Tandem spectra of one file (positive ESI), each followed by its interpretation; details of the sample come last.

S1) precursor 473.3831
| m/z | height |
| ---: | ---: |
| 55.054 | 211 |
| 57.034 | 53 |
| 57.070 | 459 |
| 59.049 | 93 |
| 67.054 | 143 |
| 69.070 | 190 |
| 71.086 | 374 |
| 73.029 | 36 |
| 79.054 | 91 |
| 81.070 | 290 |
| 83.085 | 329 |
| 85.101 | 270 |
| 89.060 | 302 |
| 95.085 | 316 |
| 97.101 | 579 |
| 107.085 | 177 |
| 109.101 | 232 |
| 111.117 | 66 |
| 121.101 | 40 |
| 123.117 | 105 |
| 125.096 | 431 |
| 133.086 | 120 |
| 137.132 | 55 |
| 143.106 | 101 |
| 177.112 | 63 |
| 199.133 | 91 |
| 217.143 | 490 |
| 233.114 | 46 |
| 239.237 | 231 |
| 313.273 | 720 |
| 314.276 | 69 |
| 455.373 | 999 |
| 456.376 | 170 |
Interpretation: Tentative composition C27H53O6+. Observed at 520 s.
Peaks: 55.054 C4H7+; 57.034 C3H5O+; 57.070 C4H9+; 59.049 C3H7O+; 67.054 C5H7+; 69.070 C5H9+; 71.086 C5H11+; 79.054 C6H7+; 81.070 C6H9+; 83.085 C6H11+; 85.101 C6H13+; 95.085 C7H11+; 97.101 C7H13+; 107.085 C8H11+; 109.101 C8H13+; 111.117 C8H15+; 123.117 C9H15+; 125.096 C8H13O+; 137.132 C10H17+; 143.106 C8H15O2+; 199.133 C11H19O3+; 217.143 C11H21O4+; 239.237 C16H31O+; 313.273 C19H37O3+; 455.373 C27H51O5+ (loss of H2O)

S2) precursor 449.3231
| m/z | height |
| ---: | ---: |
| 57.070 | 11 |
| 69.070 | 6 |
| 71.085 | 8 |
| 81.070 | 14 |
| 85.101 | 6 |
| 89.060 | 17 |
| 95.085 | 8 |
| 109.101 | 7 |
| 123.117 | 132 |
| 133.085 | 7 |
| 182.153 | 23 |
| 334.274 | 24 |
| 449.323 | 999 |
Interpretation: Likely formula C25H46O5 ([M+Na]+, ion C25H46NaO5+). A better scan would help confirm this. Confidence 0.73. Observed at 520 s.
Peaks: 57.070 C4H9+; 69.070 C5H9+; 71.085 C5H11+; 81.070 C6H9+; 85.101 C6H13+; 95.085 C7H11+; 109.101 C8H13+; 123.117 C9H15+; 449.323 precursor

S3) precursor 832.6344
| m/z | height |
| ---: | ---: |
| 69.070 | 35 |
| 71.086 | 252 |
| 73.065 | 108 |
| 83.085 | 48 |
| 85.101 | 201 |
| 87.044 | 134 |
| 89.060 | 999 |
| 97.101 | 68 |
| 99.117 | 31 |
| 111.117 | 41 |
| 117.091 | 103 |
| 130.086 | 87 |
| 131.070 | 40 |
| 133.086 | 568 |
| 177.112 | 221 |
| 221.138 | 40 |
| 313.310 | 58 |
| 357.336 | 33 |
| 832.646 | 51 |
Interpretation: Tentatively CCCCCCCCCCCCCCCCOCCOCCOCCOCCOCCOCCOCCOCCOCCOCCOCCOCCOCCO or a related isomer (C42H86O14, [M+NH4]+). Confidence 0.56. Observed at 516 s.
Peaks: 71.086 C5H11+; 73.065 C4H9O+; 83.085 C6H11+; 85.101 C6H13+; 87.044 C4H7O2+; 89.060 C4H9O2+; 97.101 C7H13+; 111.117 C8H15+; 117.091 C6H13O2+; 133.086 C6H13O3+; 177.112 C8H17O4+; 221.138 C10H21O5+; 313.310 C20H41O2+
Structure candidates for C42H86O14 [M+NH4]+, most likely first: CCCCCCCCCCCCCCCCOCCOCCOCCOCCOCCOCCOCCOCCOCCOCCOCCOCCOCCO: 56%; not listed: 44%

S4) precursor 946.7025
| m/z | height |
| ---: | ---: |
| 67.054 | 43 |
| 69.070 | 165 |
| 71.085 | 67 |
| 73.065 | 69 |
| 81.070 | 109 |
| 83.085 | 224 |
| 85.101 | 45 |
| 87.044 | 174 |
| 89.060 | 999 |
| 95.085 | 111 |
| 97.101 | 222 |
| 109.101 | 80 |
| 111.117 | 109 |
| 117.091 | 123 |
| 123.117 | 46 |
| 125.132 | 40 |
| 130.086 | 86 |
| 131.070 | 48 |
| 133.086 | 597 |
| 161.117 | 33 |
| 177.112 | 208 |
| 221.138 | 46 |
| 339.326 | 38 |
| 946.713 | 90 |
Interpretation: Tentatively CCCCCCCCC=CCCCCCCCCOCCOCCOCCOCCOCCOCCOCCOCCOCCOCCOCCOCCOCCOCCOCCO or a related isomer (C48H96O16, [M+NH4]+). Confidence 0.51. Observed at 519 s.
Peaks: 67.054 C5H7+; 69.070 C5H9+; 71.085 C5H11+; 73.065 C4H9O+; 81.070 C6H9+; 83.085 C6H11+; 85.101 C6H13+; 87.044 C4H7O2+; 89.060 C4H9O2+; 95.085 C7H11+; 97.101 C7H13+; 109.101 C8H13+; 111.117 C8H15+; 117.091 C6H13O2+; 123.117 C9H15+; 125.132 C9H17+; 131.070 C6H11O3+; 133.086 C6H13O3+; 177.112 C8H17O4+; 221.138 C10H21O5+; 946.713 precursor
Structure candidates for C48H96O16 [M+NH4]+, most likely first: CCCCCCCCC=CCCCCCCCCOCCOCCOCCOCCOCCOCCOCCOCCOCCOCCOCCOCCOCCOCCOCCO: 38%; not listed: 62%

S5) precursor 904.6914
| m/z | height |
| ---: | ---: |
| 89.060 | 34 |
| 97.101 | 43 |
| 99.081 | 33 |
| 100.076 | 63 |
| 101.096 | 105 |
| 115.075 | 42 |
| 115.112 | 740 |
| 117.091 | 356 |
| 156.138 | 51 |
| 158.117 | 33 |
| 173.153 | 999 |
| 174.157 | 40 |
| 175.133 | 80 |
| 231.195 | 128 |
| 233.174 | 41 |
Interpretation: Tentative composition C46H98NO15+. Confidence 0.66. Observed at 517 s.
Peaks: 97.101 C7H13+; 101.096 C6H13O+; 115.075 C6H11O2+; 115.112 C7H15O+; 117.091 C6H13O2+; 156.138 C9H18NO+; 173.153 C10H21O2+; 175.133 C9H19O3+; 231.195 C13H27O3+; 233.174 C12H25O4+
Structure candidates for C46H94O15 [M+NH4]+, most likely first: CCCCOCC(C)OCC(C)OCC(C)OCC(C)OCC(C)OCC(C)OCC(C)OCC(C)OCC(C)OCC(C)OCC(C)OCC(C)OCC(C)OCC(C)O: 43%; CCCCOC(C)COC(C)COC(C)COC(C)COC(C)COC(C)COC(C)COC(C)COC(C)COC(C)COC(C)COC(C)COC(C)COC(C)CO: 9%; not listed: 48%

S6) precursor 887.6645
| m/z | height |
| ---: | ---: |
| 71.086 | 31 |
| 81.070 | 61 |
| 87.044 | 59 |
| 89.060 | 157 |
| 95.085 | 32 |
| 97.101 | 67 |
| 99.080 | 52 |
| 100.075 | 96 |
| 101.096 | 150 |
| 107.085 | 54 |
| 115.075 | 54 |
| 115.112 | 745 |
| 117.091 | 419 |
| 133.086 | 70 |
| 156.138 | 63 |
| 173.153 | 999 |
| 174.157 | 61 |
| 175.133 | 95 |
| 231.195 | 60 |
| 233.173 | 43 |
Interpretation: Tentative composition C46H95O15+. Another ion of the same compound would help confirm this. Confidence 0.69. Observed at 519 s.
Peaks: 81.070 C6H9+; 87.044 C4H7O2+; 89.060 C4H9O2+; 97.101 C7H13+; 99.080 C6H11O+; 101.096 C6H13O+; 107.085 C8H11+; 115.075 C6H11O2+; 115.112 C7H15O+; 117.091 C6H13O2+; 133.086 C6H13O3+; 173.153 C10H21O2+; 175.133 C9H19O3+; 231.195 C13H27O3+

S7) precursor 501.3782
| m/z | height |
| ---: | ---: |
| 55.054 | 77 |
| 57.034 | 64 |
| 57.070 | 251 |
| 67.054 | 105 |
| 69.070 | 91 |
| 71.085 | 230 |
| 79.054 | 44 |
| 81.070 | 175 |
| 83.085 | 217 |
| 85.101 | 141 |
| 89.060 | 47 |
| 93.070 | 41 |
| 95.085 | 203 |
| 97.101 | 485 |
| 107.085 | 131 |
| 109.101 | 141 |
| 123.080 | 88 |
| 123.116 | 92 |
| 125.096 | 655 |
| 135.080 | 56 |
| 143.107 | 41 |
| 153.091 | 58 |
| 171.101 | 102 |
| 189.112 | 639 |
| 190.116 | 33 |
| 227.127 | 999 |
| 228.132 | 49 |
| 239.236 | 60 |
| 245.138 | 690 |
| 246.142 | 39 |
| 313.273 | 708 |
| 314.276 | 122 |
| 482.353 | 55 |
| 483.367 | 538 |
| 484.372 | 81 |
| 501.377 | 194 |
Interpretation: Tentative composition C28H53O7+. Observed at 515 s.
Peaks: 55.054 C4H7+; 57.034 C3H5O+; 57.070 C4H9+; 67.054 C5H7+; 69.070 C5H9+; 71.085 C5H11+; 79.054 C6H7+; 81.070 C6H9+; 83.085 C6H11+; 85.101 C6H13+; 93.070 C7H9+; 95.085 C7H11+; 97.101 C7H13+; 107.085 C8H11+; 109.101 C8H13+; 123.080 C8H11O+; 123.116 C9H15+; 125.096 C8H13O+; 135.080 C9H11O+; 143.107 C8H15O2+; 153.091 C9H13O2+; 171.101 C9H15O3+; 189.112 C9H17O4+; 227.127 C12H19O4+; 239.236 C16H31O+; 245.138 C12H21O5+; 313.273 C19H37O3+; 483.367 C28H51O6+ (loss of H2O); 501.377 precursor

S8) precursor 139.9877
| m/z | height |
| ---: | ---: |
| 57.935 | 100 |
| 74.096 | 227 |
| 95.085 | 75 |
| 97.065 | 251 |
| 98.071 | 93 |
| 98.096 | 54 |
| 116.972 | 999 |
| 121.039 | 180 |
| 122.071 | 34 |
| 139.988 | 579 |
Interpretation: Likely inorganic or metal-containing ion. A better scan would help confirm this. Confidence 0.78. Observed at 517 s.

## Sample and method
Source given for the study: built environment
Mass spectrometer: Q Exactive
Preparation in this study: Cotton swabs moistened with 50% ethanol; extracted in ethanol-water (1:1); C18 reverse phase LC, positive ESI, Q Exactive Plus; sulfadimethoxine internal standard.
This injection: material: metal surface swab; extract: 50% ethanol; surface location: stair_handrail; method: C18 positive ESI Q Exactive Plus; setting: office building
Project: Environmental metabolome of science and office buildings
